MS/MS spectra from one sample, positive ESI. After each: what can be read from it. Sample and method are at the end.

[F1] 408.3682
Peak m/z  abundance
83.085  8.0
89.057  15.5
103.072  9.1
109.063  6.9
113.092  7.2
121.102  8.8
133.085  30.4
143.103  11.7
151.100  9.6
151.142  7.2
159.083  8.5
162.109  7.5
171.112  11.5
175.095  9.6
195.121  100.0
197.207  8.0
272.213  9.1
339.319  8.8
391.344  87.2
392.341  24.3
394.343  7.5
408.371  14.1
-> Ion C22H50NO5+, likely [M+NH4]+ of C22H46O5; structure open. Retention time: 7.1 min.

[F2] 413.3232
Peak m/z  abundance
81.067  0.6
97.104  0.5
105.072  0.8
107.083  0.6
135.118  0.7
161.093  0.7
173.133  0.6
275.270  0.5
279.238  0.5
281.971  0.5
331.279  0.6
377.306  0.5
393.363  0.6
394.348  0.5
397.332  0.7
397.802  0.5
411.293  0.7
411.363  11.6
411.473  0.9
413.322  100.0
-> Low-mass fragments fit 173.133 C13H17+, 135.118 C10H15+. Retention time: 7.1 min.

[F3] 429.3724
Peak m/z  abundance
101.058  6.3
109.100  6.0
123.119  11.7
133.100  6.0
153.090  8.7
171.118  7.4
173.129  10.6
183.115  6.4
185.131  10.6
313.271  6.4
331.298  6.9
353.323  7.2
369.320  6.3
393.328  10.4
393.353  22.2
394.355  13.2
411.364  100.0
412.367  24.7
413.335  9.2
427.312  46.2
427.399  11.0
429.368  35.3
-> Ion formula probably C29H49O2+. Retention time: 7.1 min.

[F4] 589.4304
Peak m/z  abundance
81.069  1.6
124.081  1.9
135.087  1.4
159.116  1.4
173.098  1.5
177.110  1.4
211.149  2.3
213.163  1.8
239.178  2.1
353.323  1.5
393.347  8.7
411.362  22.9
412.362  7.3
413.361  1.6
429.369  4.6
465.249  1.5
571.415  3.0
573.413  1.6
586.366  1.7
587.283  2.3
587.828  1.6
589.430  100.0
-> Low-mass fragments fit 159.116 C12H15+, 81.069 C6H9+. Retention time: 7.1 min.

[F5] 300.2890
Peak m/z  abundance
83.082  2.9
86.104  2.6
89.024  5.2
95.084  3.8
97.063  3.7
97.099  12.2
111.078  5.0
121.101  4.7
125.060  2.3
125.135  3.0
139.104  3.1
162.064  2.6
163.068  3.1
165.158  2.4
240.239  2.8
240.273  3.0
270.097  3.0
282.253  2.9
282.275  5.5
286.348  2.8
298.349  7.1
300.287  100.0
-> Ion formula probably C18H38NO2+. Retention time: 7.1 min.

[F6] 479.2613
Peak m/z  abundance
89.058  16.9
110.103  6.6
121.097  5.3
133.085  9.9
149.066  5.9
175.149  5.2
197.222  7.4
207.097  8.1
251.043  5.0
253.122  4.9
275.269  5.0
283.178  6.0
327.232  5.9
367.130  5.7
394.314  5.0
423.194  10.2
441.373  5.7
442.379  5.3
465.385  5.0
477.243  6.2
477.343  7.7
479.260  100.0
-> Ion formula probably C24H40NaO8+. A better scan would help confirm this. Retention time: 7.1 min.

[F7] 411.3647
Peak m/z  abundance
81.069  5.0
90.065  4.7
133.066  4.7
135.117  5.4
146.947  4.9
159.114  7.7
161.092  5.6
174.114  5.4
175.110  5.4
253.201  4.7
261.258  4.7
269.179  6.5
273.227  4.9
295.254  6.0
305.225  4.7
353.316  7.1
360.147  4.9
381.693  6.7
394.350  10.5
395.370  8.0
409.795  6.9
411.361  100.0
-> Ion formula probably C29H47O+. A better scan would help confirm this. Retention time: 7.1 min.

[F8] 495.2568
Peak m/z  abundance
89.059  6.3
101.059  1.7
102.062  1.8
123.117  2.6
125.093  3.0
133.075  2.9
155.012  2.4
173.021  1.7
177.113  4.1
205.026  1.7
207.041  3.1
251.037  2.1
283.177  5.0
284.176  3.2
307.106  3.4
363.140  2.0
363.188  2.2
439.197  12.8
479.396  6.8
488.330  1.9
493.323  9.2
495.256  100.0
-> Low-mass fragments fit 123.117 C9H15+, 89.059 C4H9O2+. Possible markers: 89.059 (polyethylene glycol unit). Retention time: 7.2 min.

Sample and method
Source: Homo sapiens
Acquired on: maXis
Preparation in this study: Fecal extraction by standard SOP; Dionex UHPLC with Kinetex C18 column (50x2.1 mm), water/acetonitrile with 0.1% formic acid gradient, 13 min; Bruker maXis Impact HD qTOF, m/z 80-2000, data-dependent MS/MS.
Material: feces
Dataset: Danone fermentation study
